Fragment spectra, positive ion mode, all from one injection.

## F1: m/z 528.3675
strong (>30%): 451.3239 469.3327 487.3408 [C30H47O5+ loss of C2H3N]
medium (5-30%): 119.0835 [C9H11+] 133.0961 142.0857 [C7H12NO2+] 145.1000 [C11H13+] 159.1179 175.1486 [C13H19+] 177.1104 187.1459 [C14H19+] 193.1585 [C13H21O+] 213.1635 [C16H21+] 219.1326 277.1789 [C17H25O3+] 452.3185 470.3334 488.3500
Call: Best ion formula, uncertain: C32H50NO5+. Observed at 299 s.

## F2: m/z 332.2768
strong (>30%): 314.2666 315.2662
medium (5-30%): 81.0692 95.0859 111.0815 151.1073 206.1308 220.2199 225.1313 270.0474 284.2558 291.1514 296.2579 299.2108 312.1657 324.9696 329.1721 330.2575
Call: Best ion formula, uncertain: C18H38NO4+. Much of the strong signal is not assigned to this ion. Observed at 301 s.

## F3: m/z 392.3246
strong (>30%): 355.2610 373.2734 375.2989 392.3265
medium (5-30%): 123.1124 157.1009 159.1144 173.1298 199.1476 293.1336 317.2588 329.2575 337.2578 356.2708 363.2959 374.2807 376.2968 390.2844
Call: Losses from the precursor: NH3 to 375.2989. Observed at 314 s.

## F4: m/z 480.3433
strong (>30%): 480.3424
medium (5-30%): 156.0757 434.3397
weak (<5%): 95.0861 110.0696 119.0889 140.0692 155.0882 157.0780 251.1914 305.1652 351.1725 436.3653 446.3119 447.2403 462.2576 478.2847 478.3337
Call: Losses from the precursor: CH2O2 to 434.3397. Small ions: 95.0861 C7H11+. Observed at 318 s.

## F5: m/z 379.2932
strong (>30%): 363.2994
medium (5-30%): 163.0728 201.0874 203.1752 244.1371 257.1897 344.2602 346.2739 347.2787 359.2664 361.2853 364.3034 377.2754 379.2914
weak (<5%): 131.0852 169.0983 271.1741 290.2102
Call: Best ion formula, uncertain: C22H39N2O3+. This scan alone may not settle the call. Observed at 320 s.

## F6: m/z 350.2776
strong (>30%): 350.2795 [precursor]
medium (5-30%): 277.2612 [C18H33N2+ loss of C2H3NO2] 278.2671 304.2759 306.2877 [C19H36N3+ loss of CO2]
weak (<5%): 79.0568 121.0784 123.0782 135.0994 151.1237 156.0772 179.1462 208.1377 253.1366 279.1544 305.2728 307.2943 333.2523 [C20H33N2O2+ loss of NH3]
Call: C20H36N3O2+; most likely C20H35N3O2 as [M+H]+. No structure assigned. This scan alone may not settle the call. Observed at 321 s.

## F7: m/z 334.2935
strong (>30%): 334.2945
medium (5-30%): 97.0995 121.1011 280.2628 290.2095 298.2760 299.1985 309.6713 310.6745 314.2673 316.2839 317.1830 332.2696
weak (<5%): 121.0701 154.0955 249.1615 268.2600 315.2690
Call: Best ion formula, uncertain: C18H40NO4+. Observed at 323 s.

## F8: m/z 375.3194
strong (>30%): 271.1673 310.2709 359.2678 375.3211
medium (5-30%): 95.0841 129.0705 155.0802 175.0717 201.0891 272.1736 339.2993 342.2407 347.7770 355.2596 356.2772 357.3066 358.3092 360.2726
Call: Losses from the precursor: H2O to 357.3066, 2 H2O to 339.2993. Observed at 323 s.

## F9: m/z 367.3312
strong (>30%): 349.3196 [C22H41N2O+ loss of H2O]
medium (5-30%): 84.0456 314.9492 332.2916 [C22H38NO+ loss of H2O + NH3] 350.3211 351.3331 365.2844 365.3088 367.3359
weak (<5%): 81.0681 [C6H9+] 93.0724 140.1071 150.1038 227.1164 284.1414 293.1712 357.2632 365.1763
Call: Best ion formula, uncertain: C22H43N2O2+. Observed at 328 s.

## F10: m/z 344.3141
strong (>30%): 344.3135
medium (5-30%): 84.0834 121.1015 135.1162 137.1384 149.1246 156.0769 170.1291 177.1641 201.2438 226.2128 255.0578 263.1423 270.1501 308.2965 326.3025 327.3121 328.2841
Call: Best ion formula, uncertain: C20H42NO3+. Observed at 329 s.

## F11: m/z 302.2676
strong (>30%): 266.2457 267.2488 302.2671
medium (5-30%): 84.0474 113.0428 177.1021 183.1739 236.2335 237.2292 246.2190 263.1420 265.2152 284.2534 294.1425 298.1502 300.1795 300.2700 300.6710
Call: Best ion formula, uncertain: C17H36NO3+. Observed at 330 s.

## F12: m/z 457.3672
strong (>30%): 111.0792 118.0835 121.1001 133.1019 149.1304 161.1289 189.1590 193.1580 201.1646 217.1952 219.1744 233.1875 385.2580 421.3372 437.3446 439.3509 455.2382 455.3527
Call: Best ion formula, uncertain: C30H49O3+. Observed at 331 s.

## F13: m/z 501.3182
strong (>30%): 145.0978 159.1147 [C12H15+] 171.1140 [C13H15+] 185.1328 [C14H17+] 205.1582 [C14H21O+] 465.2956 [C30H41O4+ loss of 2 H2O] 466.3008 467.3123 483.3063 [C30H43O5+ loss of H2O] 501.3120 [precursor]
medium (5-30%): 111.0452 133.1008 [C10H13+] 163.1457 [C12H19+] 205.1205 [C13H17O2+] 219.1390 439.3185 [C29H43O3+ loss of CH2O3] 455.3253 499.2926
Call: Best ion formula, uncertain: C30H45O6+. Observed at 332 s.

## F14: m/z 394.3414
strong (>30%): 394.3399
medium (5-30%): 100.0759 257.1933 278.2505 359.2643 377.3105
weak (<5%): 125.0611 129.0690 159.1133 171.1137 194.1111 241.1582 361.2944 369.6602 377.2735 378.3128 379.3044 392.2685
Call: Losses from the precursor: NH3 to 377.3105. Observed at 334 s.

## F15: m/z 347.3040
strong (>30%): 347.3033 [precursor]
medium (5-30%): 121.0996 [C9H13+] 330.2789 [C22H36NO+ loss of NH3]
weak (<5%): 84.0856 105.0676 [C8H9+] 107.0869 113.0937 [C7H13O+] 129.0690 [C10H9+] 149.1305 [C11H17+] 159.1149 [C12H15+] 175.1467 [C13H19+] 211.1445 241.1949 254.3077 259.2060 [C18H27O+ loss of C4H12N2] 328.2640 331.2828 345.0905
Call: Tentatively the lipid FA 18:4 amide of putrescine (C22H38N2O, [M+H]+). Observed at 335 s.

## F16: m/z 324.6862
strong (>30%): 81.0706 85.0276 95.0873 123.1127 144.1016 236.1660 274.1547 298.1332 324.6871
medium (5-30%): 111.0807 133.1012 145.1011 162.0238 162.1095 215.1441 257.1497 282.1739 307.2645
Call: Small ions: 81.0706 C6H9+. Observed at 336 s.

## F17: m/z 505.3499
strong (>30%): 161.1295 [C12H17+] 173.1316 [C13H17+] 175.1477 [C13H19+] 233.1509 [C15H21O2+] 411.2871 [C27H39O3+ loss of C3H10O3] 451.3169 [C30H43O3+ loss of 3 H2O] 467.3128 469.3284 [C30H45O4+ loss of 2 H2O] 485.3259 487.3367 [C30H47O5+ loss of H2O]
medium (5-30%): 145.0988 [C11H13+] 187.1465 [C14H19+] 349.2788 457.3329 470.3391 486.3274 488.3415 505.3480 [precursor]
Call: C30H49O6+; most likely C30H48O6 as [M+H]+. No structure assigned. Observed at 337 s.

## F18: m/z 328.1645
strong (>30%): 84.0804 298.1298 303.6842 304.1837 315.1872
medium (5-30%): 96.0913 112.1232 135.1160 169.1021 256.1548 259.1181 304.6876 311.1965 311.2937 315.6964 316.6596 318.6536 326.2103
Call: Small ions: 135.1160 C10H15+, 84.0804 C5H10N+. Observed at 343 s.

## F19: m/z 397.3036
strong (>30%): 379.2953 [C22H39N2O3+ loss of H2O]
medium (5-30%): 156.0784 [C11H10N+] 176.1124 229.1972 251.1739 [C14H23N2O2+] 329.1906 333.2680 357.2813 361.2802 [C22H37N2O2+ loss of 2 H2O] 362.2585 362.2890 377.2818 380.2998 381.3028 395.2486 395.2924 395.3218 397.3030 [precursor]
Call: C22H41N2O4+; most likely C22H40N2O4 as [M+H]+. No structure assigned. Observed at 352 s.

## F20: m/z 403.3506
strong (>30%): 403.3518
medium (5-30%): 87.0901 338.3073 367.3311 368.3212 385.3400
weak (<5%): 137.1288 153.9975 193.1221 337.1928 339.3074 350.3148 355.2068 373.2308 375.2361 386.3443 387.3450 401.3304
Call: Losses from the precursor: H2O to 385.3400, 2 H2O to 367.3311. Small ions: 87.0901 C4H11N2+. Observed at 354 s.

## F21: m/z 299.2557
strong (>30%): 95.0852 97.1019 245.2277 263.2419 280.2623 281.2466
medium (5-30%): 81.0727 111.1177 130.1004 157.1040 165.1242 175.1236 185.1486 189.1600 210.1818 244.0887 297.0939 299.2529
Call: Best ion formula, uncertain: C18H35O3+. Much of the strong signal is not assigned to this ion. Observed at 355 s.

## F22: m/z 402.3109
strong (>30%): 402.3090 [precursor]
medium (5-30%): 329.2919 [C22H37N2+ loss of C2H3NO2] 356.3047 [C23H38N3+ loss of CH2O2] 358.3172 [C23H40N3+ loss of CO2]
weak (<5%): 84.0453 [C4H6NO+] 119.0874 122.0799 123.1137 149.1290 [C6H17N2O2+] 321.2495 [C19H33N2O2+ loss of C5H7N] 327.2721 330.2937 354.7811 357.3036 359.3186 366.3098 395.7632 400.3895
Call: C24H40N3O2+; most likely C24H39N3O2 as [M+H]+. No structure assigned. Observed at 360 s.

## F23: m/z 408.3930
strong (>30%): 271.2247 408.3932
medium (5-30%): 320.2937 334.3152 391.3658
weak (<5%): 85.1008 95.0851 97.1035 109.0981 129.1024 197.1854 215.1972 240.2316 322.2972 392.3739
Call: The ion is C25H50N3O+. This scan alone may not settle the call. Observed at 362 s.

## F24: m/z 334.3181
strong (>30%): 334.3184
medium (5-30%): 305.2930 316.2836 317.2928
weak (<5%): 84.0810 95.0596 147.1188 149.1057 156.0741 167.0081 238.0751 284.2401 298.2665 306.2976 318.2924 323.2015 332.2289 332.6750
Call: Losses from the precursor: NH3 to 317.2928. Formula candidates: C21H40N3+, score 0.78. Top candidate: [M+H]+ of C21H39N3. Assuming C21H40N3+: main product ions: 317.2928 C21H37N2+, 305.2930 C20H37N2+, 149.1057 C9H13N2+, 95.0596 C5H7N2+, 84.0810 C5H10N+. Observed at 364 s.

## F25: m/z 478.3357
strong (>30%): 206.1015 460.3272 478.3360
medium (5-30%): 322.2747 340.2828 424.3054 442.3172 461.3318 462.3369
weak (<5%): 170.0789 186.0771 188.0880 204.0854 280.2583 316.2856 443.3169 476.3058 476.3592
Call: Losses from the precursor: H2O to 460.3272, 3 H2O to 424.3054, C6H10O5 to 316.2856. Observed at 365 s.

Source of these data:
Sample origin: Mus musculus
Instrument: maXis
Preparation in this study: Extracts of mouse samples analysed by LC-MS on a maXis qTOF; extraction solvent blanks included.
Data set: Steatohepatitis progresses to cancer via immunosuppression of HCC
Keywords: HCC, NAFLD, NASH
